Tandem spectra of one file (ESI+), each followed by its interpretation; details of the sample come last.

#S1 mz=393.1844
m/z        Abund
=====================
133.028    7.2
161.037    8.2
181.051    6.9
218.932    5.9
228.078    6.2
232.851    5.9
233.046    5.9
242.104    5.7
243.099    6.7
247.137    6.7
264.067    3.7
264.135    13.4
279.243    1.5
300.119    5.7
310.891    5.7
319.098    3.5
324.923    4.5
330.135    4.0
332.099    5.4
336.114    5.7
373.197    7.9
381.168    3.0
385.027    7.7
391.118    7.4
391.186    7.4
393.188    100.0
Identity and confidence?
Tentative composition C19H30NaO7+. Another ion of the same compound would help confirm this. tR 182 s.

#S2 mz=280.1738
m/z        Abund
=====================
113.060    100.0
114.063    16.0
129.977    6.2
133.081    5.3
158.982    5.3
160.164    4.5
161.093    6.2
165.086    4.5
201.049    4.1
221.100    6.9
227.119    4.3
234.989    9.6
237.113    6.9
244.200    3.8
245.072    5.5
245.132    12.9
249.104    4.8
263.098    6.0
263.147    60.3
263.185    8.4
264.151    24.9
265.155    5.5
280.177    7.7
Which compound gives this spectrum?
Tentative composition C12H26NO6+. A better scan would help confirm this. Estimated probability 0.75. tR 182 s.
Annotated peaks: 113.060 C6H9O2+ | 221.100 C9H17O6+ (C3H9N lost) | 263.147 C12H23O6+ (NH3 lost) | 280.177 precursor

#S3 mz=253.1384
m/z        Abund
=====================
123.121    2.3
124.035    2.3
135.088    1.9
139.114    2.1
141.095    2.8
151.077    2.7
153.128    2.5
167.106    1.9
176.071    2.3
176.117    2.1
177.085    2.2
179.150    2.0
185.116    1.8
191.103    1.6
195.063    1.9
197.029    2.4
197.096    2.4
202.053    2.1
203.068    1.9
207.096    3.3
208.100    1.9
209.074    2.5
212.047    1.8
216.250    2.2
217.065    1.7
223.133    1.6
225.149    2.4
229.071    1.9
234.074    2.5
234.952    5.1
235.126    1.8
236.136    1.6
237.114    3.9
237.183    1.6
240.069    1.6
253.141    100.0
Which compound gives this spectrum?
Tentative composition C12H22NaO4+. A better scan would help confirm this. tR 183 s.

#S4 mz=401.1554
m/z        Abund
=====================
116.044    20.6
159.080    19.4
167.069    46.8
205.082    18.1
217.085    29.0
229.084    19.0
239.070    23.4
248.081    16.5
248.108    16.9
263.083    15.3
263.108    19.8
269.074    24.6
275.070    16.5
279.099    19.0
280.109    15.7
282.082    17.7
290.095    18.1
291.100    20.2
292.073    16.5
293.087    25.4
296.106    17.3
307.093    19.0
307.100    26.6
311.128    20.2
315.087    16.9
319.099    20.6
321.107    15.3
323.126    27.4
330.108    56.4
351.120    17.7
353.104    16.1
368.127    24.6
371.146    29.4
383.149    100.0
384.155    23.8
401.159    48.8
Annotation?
Tentative composition C22H25O7+. A better scan would help confirm this. Estimated probability 0.82. tR 185 s.
Annotated peaks: 159.080 C11H11O+ | 167.069 C9H11O3+ | 217.085 C13H13O3+ | 229.084 C14H13O3+ | 239.070 C15H11O3+ | 263.108 C18H15O2+ | 279.099 C18H15O3+ | 291.100 C19H15O3+ | 307.093 C19H15O4+ (C3H10O3 lost) | 307.100 C19H15O4+ (C3H10O3 lost) | 311.128 C19H19O4+ (C3H6O3 lost) | 315.087 C17H15O6+ (C5H10O lost) | 319.099 C20H15O4+ (C2H10O3 lost) | 323.126 C20H19O4+ (C2H6O3 lost) | 351.120 C21H19O5+ (CH6O2 lost) | 353.104 C20H17O6+ (C2H8O lost) | 371.146 C21H23O6+ (CH2O lost) | 383.149 C22H23O6+ (H2O lost) | 401.159 precursor

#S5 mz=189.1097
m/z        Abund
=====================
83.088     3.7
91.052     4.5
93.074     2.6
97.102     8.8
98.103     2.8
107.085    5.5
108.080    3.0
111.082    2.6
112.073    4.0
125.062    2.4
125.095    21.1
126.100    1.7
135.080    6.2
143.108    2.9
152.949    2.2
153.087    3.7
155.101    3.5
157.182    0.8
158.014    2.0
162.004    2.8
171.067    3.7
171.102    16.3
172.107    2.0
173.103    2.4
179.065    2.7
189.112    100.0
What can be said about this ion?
Tentatively Azelaic acid, O=C(O)CCCCCCCC(=O)O (C9H16O4, [M+H]+). Likely class: Fatty Acyls. Estimated probability 0.65. tR 187 s.
Annotated peaks: 97.102 C7H13+ (C2H4O4 lost) | 107.085 C8H11+ (CH6O4 lost) | 111.082 C7H11O+ (C2H6O3 lost) | 125.095 C8H13O+ (CH2O2 + H2O lost) | 135.080 C9H11O+ (3 H2O lost) | 143.108 C8H15O2+ (CH2O2 lost) | 171.102 C9H15O3+ (H2O lost) | 189.112 precursor
Chance of each structure for C9H16O4 [M+H]+: 65% Azelaic acid, O=C(O)CCCCCCCC(=O)O | 35% other

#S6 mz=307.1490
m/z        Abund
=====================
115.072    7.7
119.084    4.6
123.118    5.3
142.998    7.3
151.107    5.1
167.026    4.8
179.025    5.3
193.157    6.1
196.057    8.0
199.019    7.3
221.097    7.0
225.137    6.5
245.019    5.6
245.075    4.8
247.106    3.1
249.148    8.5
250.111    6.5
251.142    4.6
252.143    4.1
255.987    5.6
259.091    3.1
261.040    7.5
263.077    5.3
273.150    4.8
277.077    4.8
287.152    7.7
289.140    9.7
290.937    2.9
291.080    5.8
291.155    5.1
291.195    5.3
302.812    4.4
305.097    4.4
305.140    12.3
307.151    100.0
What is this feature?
Tentative composition C15H24NaO5+. Another ion of the same compound would help confirm this. tR 187 s.

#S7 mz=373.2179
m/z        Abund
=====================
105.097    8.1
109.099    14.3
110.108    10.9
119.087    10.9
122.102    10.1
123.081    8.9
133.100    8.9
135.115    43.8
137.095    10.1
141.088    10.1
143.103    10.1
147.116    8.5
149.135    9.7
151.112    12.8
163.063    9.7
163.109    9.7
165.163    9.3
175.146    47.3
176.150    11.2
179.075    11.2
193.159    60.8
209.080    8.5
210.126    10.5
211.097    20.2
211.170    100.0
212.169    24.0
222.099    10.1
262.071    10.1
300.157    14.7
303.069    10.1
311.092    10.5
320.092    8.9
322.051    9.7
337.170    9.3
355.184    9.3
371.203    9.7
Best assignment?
C19H33O7+; most likely C19H32O7 as [M+H]+. No structure assigned. A better scan would help confirm this. Estimated probability 0.80. tR 188 s.
Annotated peaks: 119.087 C9H11+ | 123.081 C8H11O+ | 133.100 C10H13+ | 135.115 C10H15+ | 137.095 C9H13O+ | 147.116 C11H15+ | 151.112 C10H15O+ | 165.163 C12H21+ | 175.146 C13H19+ | 193.159 C13H21O+ | 211.097 C11H15O4+ | 211.170 C13H23O2+

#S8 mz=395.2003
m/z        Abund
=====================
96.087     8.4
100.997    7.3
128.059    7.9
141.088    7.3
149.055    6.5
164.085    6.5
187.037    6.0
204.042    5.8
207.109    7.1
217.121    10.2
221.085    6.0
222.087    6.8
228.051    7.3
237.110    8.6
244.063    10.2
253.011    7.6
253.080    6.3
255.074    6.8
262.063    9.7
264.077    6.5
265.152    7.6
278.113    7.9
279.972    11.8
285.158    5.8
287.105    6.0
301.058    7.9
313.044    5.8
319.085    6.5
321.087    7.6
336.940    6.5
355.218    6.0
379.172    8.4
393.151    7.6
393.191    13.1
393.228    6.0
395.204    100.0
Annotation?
Tentative composition C19H32NaO7+. Another ion of the same compound would help confirm this. tR 189 s.

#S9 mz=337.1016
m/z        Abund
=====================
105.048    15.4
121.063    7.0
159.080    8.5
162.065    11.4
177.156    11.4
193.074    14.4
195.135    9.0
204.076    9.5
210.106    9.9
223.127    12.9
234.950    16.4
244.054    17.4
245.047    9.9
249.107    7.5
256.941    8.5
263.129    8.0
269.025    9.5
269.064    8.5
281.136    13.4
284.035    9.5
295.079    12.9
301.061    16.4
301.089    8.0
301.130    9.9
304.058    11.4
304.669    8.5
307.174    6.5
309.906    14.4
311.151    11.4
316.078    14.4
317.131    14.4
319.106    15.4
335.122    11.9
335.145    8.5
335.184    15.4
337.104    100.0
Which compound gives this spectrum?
Tentative composition C18H18NaO5+. Another ion of the same compound would help confirm this. Much of the strong signal is not assigned to this ion. tR 192 s.

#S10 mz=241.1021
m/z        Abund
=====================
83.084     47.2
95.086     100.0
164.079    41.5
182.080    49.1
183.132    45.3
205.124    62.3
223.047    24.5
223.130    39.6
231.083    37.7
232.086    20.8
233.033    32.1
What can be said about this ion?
Tentative composition C10H18NaO5+. Another ion of the same compound would help confirm this. tR 194 s.

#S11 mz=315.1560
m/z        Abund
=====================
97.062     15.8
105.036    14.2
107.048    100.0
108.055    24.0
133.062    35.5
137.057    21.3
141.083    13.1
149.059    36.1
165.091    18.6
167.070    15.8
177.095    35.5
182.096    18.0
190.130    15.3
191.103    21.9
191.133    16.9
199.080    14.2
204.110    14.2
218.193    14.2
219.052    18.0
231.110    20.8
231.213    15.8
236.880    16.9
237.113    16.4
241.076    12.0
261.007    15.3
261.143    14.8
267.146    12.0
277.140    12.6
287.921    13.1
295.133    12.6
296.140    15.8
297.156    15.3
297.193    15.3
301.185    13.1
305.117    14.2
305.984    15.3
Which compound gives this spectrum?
The ion is C19H23O4+. A better scan would help confirm this. Much of the strong signal is not assigned to this ion. tR 195 s.

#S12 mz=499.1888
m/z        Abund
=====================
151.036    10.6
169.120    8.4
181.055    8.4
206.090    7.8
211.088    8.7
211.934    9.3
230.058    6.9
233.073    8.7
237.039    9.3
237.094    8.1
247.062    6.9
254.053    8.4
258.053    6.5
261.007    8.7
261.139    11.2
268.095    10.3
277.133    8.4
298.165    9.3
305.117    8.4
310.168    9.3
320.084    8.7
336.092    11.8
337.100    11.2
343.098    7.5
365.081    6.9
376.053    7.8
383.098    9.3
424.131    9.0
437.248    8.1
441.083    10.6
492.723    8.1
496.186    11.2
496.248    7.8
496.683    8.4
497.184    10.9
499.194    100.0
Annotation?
Tentative composition C25H32NaO9+. Another ion of the same compound would help confirm this. tR 195 s.

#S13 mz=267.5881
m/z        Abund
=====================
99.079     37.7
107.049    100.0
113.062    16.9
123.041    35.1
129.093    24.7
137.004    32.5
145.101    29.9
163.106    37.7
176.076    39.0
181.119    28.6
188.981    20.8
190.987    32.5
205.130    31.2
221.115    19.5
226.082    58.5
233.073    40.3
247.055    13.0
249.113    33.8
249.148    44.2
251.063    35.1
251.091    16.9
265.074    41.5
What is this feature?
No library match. No confident formula. tR 195 s.

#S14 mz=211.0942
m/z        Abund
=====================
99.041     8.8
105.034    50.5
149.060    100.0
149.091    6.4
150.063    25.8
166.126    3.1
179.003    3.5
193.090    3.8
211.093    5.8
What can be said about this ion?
[M+H]+ of C11H14O4, probably 2-(2-Hydroxyethoxy)ethyl benzoate, O=C(OCCOCCO)c1ccccc1. Likely class: Benzene and substituted derivatives. A better scan would help confirm this. Estimated probability 0.73. tR 196 s.
Annotated peaks: 105.034 C7H5O+ benzoyl | 149.060 C9H9O2+ (piece *CCOC(=O)c1ccccc1)
Chance of each structure for C11H14O4 [M+H]+: 73% 2-(2-Hydroxyethoxy)ethyl benzoate, O=C(OCCOCCO)c1ccccc1 | 27% other

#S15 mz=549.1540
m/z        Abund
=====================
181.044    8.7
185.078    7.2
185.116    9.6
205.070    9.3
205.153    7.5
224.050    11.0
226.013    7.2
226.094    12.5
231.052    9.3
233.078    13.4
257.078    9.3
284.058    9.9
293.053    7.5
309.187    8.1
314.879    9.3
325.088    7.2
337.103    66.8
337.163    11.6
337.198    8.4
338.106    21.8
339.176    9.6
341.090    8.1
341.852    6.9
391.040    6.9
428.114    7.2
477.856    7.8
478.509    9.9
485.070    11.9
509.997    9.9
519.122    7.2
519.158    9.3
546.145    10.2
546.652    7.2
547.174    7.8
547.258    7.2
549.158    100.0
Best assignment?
C24H30NaO13+; most likely C24H30O13 as [M+Na]+. No structure assigned. Another ion of the same compound would help confirm this. Estimated probability 0.77. tR 197 s.
Annotated peaks: 185.078 C7H14NaO4+ | 231.052 C9H11O7+ | 233.078 C11H14NaO4+ | 257.078 C13H14NaO4+ | 293.053 C10H13O10+ | 309.187 C21H25O2+ | 337.103 C18H18NaO5+ | 341.090 C15H17O9+ | 549.158 precursor

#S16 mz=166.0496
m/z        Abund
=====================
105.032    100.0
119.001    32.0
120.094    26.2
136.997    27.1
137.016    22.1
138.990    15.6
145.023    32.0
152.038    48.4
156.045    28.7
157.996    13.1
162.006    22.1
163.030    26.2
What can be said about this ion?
Tentative composition C8H8NO3+. Much of the strong signal is not assigned to this ion. tR 198 s.

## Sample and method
Mass spectrometer: maXis
Study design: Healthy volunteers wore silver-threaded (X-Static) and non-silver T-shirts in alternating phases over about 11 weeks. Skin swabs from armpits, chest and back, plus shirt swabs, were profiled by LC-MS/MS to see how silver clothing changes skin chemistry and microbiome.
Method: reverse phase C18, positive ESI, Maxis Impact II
Run type: blank
Dataset: Lululemon clothes study
Keywords: clothes, beauty
